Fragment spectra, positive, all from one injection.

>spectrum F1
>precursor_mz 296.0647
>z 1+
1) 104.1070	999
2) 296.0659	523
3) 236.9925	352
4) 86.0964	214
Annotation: Likely Glycero-3-phosphocholine, C[N+](C)(C)CCOP(=O)([O-])OCC(O)CO (C8H20NO6P, [M+K]+). Class: Glycerophospholipids. Observed at 0.3 min.
Ranked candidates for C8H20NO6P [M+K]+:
- Glycero-3-phosphocholine, C[N+](C)(C)CCOP(=O)([O-])OCC(O)CO (0.87)
- not listed (0.13)
Peaks:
- 86.0964 = C5H12N+
- 104.1070 = C5H14NO+ choline
- 236.9925 = C5H11KO6P+ (*CCOP(=O)([O-])OCC(O)CO)
- 296.0659 = C8H20KNO6P+ precursor

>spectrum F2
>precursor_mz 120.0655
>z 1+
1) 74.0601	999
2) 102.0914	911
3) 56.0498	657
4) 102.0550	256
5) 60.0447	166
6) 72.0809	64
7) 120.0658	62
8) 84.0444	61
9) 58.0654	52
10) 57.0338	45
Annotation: Likely threonine, CC(O)C(N)C(=O)O (C4H9NO3, [M+H]+). Class: Carboxylic acids and derivatives. Observed at 0.3 min.
Ranked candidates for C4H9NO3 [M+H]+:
- threonine, CC(O)C(N)C(=O)O (0.81)
- not listed (0.19)
Peaks:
- 56.0498 = C3H6N+ loss of CH2O2 + H2O
- 57.0338 = C3H5O+ loss of CH5NO2
- 58.0654 = C3H8N+ loss of CH2O3
- 60.0447 = C2H6NO+ loss of C2H4O2
- 74.0601 = C3H8NO+ loss of CH2O2
- 84.0444 = C4H6NO+ loss of 2 H2O
- 102.0550 = C4H8NO2+ loss of H2O
- 120.0658 = C4H10NO3+ precursor

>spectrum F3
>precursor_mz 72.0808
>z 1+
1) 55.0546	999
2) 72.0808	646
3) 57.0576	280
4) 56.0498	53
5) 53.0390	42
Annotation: Ion formula C4H10N+; adduct and structure open. Possibly formed in the source. Observed at 0.3 min.
Peaks:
- 55.0546 = C4H7+ loss of NH3
- 56.0498 = C3H6N+ loss of CH4
- 72.0808 = C4H10N+ precursor

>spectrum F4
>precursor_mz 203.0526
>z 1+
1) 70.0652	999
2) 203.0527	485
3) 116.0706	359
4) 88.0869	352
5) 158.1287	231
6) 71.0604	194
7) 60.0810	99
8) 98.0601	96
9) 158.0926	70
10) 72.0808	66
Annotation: Low-mass fragments fit 98.0601 C5H8NO+, 71.0604 C3H7N2+. No formula scored well. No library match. Observed at 0.3 min.

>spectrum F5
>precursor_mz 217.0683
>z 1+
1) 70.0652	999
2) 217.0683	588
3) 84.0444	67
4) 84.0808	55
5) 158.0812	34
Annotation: Low-mass fragments fit 84.0444 C4H6NO+, 70.0652 C4H8N+. No formula scored well. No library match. Observed at 0.3 min.

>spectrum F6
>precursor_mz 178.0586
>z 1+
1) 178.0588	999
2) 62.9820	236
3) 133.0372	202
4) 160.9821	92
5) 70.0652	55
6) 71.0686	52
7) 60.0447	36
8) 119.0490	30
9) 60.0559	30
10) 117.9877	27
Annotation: Ion formula C6H9N3NaO2+; adduct and structure open. Observed at 0.3 min.

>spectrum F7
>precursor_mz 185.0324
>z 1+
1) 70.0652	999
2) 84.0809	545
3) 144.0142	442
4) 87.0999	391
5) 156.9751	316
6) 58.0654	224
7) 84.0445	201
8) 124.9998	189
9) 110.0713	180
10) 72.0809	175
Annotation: Ion formula probably C5H10KN2O3+. Observed at 0.3 min.
Ranked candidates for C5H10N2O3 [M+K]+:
- Glutamine, NC(=O)CCC(N)C(=O)O (0.26)
- not listed (0.74)
Peaks:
- 58.0654 = C3H8N+
- 70.0652 = C4H8N+
- 72.0809 = C4H10N+
- 84.0445 = C4H6NO+
- 124.9998 = C4H6KO2+ loss of CH4N2O

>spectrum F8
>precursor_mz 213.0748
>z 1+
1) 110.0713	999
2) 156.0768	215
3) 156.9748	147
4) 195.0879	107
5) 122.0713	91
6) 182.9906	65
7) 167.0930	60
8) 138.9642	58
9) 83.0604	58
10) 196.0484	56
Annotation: [M+K]+ of C6H14N4O2; a weak lead is Arginine, NC(N)=NCCCC(N)C(=O)O or something close to it. Class: Carboxylic acids and derivatives. Observed at 0.3 min.
Ranked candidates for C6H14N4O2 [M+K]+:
- Arginine, NC(N)=NCCCC(N)C(=O)O (0.33)
- not listed (0.67)
Peaks:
- 83.0604 = C4H7N2+
- 110.0713 = C5H8N3+
- 122.0713 = C6H8N3+ loss of H6KNO2
- 156.0768 = C6H10N3O2+ loss of H4KN
- 196.0484 = C6H11KN3O2+ loss of NH3

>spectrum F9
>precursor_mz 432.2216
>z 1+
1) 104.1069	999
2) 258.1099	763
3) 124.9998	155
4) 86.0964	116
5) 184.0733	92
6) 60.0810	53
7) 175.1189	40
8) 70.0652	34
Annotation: Low-mass fragments fit 104.1069 C5H14NO+, 86.0964 C5H12N+, 60.0810 C3H10N+. No formula scored well. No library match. Observed at 0.3 min.

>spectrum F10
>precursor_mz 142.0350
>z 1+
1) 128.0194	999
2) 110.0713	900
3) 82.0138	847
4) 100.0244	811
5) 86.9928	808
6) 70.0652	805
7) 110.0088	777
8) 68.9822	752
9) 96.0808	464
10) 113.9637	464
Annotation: Neutral losses: CH4O to 110.0088, C2H2O to 100.0244, C2H4O2 to 82.0138. No formula scored well. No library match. Observed at 0.3 min.

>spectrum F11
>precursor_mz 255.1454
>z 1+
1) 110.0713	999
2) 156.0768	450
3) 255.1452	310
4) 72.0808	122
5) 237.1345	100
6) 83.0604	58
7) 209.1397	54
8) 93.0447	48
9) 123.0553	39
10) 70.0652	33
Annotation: Likely valylhistidine, CC(C)C(N)C(=O)NC(Cc1cnc[nH]1)C(=O)O or a close isomer (C11H18N4O3, [M+H]+). Class: Carboxylic acids and derivatives. Observed at 0.3 min.
Ranked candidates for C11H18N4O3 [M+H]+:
- valylhistidine, CC(C)C(N)C(=O)NC(Cc1cnc[nH]1)C(=O)O (0.73)
- not listed (0.27)
Peaks:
- 72.0808 = C4H10N+
- 83.0604 = C4H7N2+
- 93.0447 = C5H5N2+
- 110.0713 = C5H8N3+
- 156.0768 = C6H10N3O2+ loss of C5H9NO
- 209.1397 = C10H17N4O+ loss of CH2O2
- 237.1345 = C11H17N4O2+ loss of H2O
- 255.1452 = C11H19N4O3+ precursor

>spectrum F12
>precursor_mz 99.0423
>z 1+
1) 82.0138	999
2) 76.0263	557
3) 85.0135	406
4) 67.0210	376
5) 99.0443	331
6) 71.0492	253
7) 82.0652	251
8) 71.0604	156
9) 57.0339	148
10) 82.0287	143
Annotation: Ion formula probably C5H7O2+. Observed at 0.3 min.

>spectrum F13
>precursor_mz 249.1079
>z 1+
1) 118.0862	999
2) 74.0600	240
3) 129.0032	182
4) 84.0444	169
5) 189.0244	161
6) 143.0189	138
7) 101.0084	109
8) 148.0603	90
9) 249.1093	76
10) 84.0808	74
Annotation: Ion formula probably C9H17N2O6+. The call may need more than this one scan. Observed at 0.3 min.
Ranked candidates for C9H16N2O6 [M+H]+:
- Thr-Glu, CC(O)C(N)C(=O)NC(CCC(=O)O)C(=O)O (0.33)
- gamma-glutamylthreonine, CC(O)C(NC(=O)CCC(N)C(=O)O)C(=O)O (0.03)
- not listed (0.64)
Peaks:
- 74.0600 = C3H8NO+
- 84.0444 = C4H6NO+
- 84.0808 = C5H10N+
- 118.0862 = C5H12NO2+
- 148.0603 = C5H10NO4+
- 249.1093 = C9H17N2O6+ precursor

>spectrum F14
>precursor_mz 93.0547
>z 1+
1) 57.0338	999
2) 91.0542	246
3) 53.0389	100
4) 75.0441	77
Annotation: Likely Glycerol, OCC(O)CO (C3H8O3, [M+H]+). Observed at 0.3 min.
Ranked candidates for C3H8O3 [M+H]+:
- Glycerol, OCC(O)CO (0.75)
- not listed (0.25)
Peaks:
- 57.0338 = C3H5O+ loss of 2 H2O
- 75.0441 = C3H7O2+ loss of H2O

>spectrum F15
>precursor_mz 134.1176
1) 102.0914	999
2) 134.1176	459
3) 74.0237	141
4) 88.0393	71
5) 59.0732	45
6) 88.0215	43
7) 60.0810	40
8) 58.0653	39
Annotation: Ion formula probably C6H16NO2+. Observed at 0.3 min.
Peaks:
- 102.0914 = C5H12NO+ loss of CH4O
- 134.1176 = C6H16NO2+ precursor

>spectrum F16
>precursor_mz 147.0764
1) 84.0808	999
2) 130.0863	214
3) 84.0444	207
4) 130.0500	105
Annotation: Ion formula C5H11N2O3+; adduct and structure open. Observed at 0.3 min.

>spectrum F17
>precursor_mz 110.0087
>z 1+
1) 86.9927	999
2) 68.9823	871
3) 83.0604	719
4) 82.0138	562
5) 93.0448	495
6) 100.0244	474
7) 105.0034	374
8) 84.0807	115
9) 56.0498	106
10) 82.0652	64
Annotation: Probably not a sample metabolite as such: magnesium adduct ion, MgC3H4NO2+. Observed at 0.3 min.

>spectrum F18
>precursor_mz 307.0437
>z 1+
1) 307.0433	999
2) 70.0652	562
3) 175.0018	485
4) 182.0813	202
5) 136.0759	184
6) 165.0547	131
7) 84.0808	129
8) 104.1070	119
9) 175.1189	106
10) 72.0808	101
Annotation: Neutral losses: C5H8O4 to 175.0018. Low-mass fragments fit 104.1070 C5H14NO+, 84.0808 C5H10N+, 72.0808 C4H10N+, 70.0652 C4H8N+. No formula scored well. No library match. Observed at 0.4 min.

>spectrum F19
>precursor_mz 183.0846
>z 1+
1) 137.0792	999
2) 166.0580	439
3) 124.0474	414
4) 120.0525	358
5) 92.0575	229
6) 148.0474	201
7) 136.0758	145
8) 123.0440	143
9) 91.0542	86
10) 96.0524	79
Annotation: Ion formula C9H12NO3+; adduct and structure open. The selected precursor is its M+1 isotope peak. Observed at 0.4 min.

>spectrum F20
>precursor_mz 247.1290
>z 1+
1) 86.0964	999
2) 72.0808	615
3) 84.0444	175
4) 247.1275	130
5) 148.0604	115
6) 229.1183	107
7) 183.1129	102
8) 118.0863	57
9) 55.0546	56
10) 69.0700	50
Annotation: Likely Val-Glu, CC(C)C(N)C(=O)NC(CCC(=O)O)C(=O)O or a close isomer (C10H18N2O5, [M+H]+). Observed at 0.4 min.
Ranked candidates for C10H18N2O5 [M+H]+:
- Val-Glu, CC(C)C(N)C(=O)NC(CCC(=O)O)C(=O)O (0.71)
- not listed (0.29)
Peaks:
- 55.0546 = C4H7+
- 69.0700 = C5H9+
- 72.0808 = C4H10N+
- 84.0444 = C4H6NO+
- 86.0964 = C5H12N+
- 118.0863 = C5H12NO2+
- 148.0604 = C5H10NO4+ loss of C5H9NO
- 183.1129 = C9H15N2O2+ loss of CH2O2 + H2O
- 229.1183 = C10H17N2O4+ loss of H2O
- 247.1275 = C10H19N2O5+ precursor

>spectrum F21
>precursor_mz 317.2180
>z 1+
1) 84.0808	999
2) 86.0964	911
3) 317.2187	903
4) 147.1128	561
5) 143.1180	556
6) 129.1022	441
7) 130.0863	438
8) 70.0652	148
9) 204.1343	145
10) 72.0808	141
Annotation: [M+H]+ of C14H28N4O4; a weak lead is isoleucylglycyllysine, CCC(C)C(N)C(=O)NCC(=O)NC(CCCCN)C(=O)O or something close to it. Class: Polypeptides. Observed at 0.4 min.
Ranked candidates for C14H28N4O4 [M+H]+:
- leucylglycyllysine, CC(C)CC(N)C(=O)NCC(=O)NC(CCCCN)C(=O)O (0.09)
- isoleucylglycyllysine, CCC(C)C(N)C(=O)NCC(=O)NC(CCCCN)C(=O)O (0.07)
- glycylisoleucyllysine, CCC(C)C(NC(=O)CN)C(=O)NC(CCCCN)C(=O)O (0.04)
- not listed (0.80)
Peaks:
- 70.0652 = C4H8N+
- 72.0808 = C4H10N+
- 84.0808 = C5H10N+
- 86.0964 = C5H12N+
- 129.1022 = C6H13N2O+
- 130.0863 = C6H12NO2+
- 143.1180 = C7H15N2O+
- 147.1128 = C6H15N2O2+
- 204.1343 = C8H18N3O3+
- 317.2187 = C14H29N4O4+ precursor

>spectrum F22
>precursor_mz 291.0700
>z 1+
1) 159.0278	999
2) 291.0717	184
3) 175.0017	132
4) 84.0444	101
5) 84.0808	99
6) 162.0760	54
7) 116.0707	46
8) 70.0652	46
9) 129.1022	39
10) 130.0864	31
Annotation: Likely Inosine, O=c1nc[nH]c2c1ncn2C1OC(CO)C(O)C1O (C10H12N4O5, [M+Na]+). Class: Purine nucleosides. Observed at 0.4 min.
Ranked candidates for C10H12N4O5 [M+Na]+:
- Inosine, O=c1nc[nH]c2c1ncn2C1OC(CO)C(O)C1O (0.80)
- not listed (0.20)
Peaks:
- 70.0652 = C4H8N+
- 84.0444 = C4H6NO+
- 84.0808 = C5H10N+
- 116.0707 = C5H10NO2+
- 159.0278 = C5H4N4NaO+
- 291.0717 = C10H12N4NaO5+ precursor

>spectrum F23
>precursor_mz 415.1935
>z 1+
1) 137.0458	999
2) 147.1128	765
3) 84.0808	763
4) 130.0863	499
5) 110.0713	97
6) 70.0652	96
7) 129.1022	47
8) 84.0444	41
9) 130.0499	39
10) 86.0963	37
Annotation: Low-mass fragments fit 147.1128 C6H15N2O2+, 137.0458 C5H5N4O+, 130.0863 C6H12NO2+, 110.0713 C5H8N3+, 84.0808 C5H10N+, 70.0652 C4H8N+. Tentative formulas, best first: C16H27N6O7+ 0.40. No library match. Observed at 0.4 min.

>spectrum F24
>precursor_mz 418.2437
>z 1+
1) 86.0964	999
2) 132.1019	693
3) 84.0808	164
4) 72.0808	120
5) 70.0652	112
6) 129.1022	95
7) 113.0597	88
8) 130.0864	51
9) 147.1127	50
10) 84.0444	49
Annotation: Ion formula probably C20H36NO8+. Observed at 0.4 min.
Peaks:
- 70.0652 = C4H8N+
- 72.0808 = C4H10N+
- 84.0444 = C4H6NO+
- 84.0808 = C5H10N+
- 86.0964 = C5H12N+
- 113.0597 = C6H9O2+
- 130.0864 = C6H12NO2+
- 132.1019 = C6H14NO2+

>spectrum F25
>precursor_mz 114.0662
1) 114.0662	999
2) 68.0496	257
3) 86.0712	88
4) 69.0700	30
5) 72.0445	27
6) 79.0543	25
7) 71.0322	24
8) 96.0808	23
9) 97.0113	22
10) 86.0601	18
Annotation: Ion formula C4H8N3O+; adduct and structure open. Observed at 0.4 min.

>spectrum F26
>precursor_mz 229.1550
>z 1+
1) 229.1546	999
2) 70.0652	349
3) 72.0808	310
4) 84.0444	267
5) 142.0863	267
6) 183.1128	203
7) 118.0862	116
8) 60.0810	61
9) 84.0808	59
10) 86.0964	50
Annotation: Likely Tmap, CC(C(=O)N1CCCC1C(=O)[O-])[N+](C)(C)C (C11H21N2O3, [M]+). Observed at 0.4 min.
Ranked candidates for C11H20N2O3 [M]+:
- Tmap, CC(C(=O)N1CCCC1C(=O)[O-])[N+](C)(C)C (0.71)
- not listed (0.29)
Peaks:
- 60.0810 = C3H10N+ protonated trimethylamine
- 70.0652 = C4H8N+ pyrrolinium (proline/pyrrolidine immonium)
- 72.0808 = C4H10N+
- 84.0444 = C4H6NO+
- 84.0808 = C5H10N+
- 86.0964 = C5H12N+
- 118.0862 = C5H12NO2+
- 142.0863 = C7H12NO2+ loss of C4H9NO
- 183.1128 = C9H15N2O2+ loss of C2H6O
- 229.1546 = C11H21N2O3+ precursor

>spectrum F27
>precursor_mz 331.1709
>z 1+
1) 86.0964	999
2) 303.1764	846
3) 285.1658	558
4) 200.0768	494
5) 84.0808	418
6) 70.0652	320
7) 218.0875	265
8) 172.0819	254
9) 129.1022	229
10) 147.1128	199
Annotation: Neutral losses: CO to 303.1764, CH2O2 to 285.1658. Low-mass fragments fit 147.1128 C6H15N2O2+, 129.1022 C6H13N2O+, 86.0964 C5H12N+, 84.0808 C5H10N+, 70.0652 C4H8N+. No formula scored well. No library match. Observed at 0.4 min.

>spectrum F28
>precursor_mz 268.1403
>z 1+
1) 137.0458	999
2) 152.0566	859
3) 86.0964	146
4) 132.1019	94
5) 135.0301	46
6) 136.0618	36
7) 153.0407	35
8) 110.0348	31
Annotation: Likely formula C11H17N5O3 ([M+H]+, ion C11H18N5O3+). Class: Carboxylic acids and derivatives. A better scan would help confirm this. Observed at 0.4 min.
Peaks:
- 86.0964 = C5H12N+
- 132.1019 = C6H14NO2+
- 135.0301 = C5H3N4O+
- 137.0458 = C5H5N4O+
- 152.0566 = C5H6N5O+

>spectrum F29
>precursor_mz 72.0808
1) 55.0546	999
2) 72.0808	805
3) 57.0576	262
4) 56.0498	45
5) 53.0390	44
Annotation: Ion formula C4H10N+; adduct and structure open. Possibly formed in the source. Observed at 0.5 min.
Peaks:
- 55.0546 = C4H7+ loss of NH3
- 56.0498 = C3H6N+ loss of CH4
- 72.0808 = C4H10N+ precursor

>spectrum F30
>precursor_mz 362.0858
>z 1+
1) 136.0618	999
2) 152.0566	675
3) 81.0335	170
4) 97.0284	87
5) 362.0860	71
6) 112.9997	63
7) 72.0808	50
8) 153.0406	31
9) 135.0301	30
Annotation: Ion formula probably C11H17N5O7P+. Class: Purine nucleotides. Observed at 0.5 min.
Ranked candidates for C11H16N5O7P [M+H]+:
- COP(=O)(O)OC1C(CO)OC(n2cnc3c(N)ncnc32)C1O (0.30)
- COP(=O)(O)OCC1OC(n2cnc3c(N)ncnc32)C(O)C1O (0.03)
- not listed (0.67)
Peaks:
- 72.0808 = C4H10N+
- 81.0335 = C5H5O+
- 97.0284 = C5H5O2+
- 112.9997 = CH6O4P+
- 136.0618 = C5H6N5+
- 152.0566 = C5H6N5O+
- 362.0860 = C11H17N5O7P+ precursor

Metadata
Mass spectrometer: Q Exactive
Run type: pooled QC
Method: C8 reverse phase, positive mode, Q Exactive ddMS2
Study: Mice GIMap Small-Intestine Positive
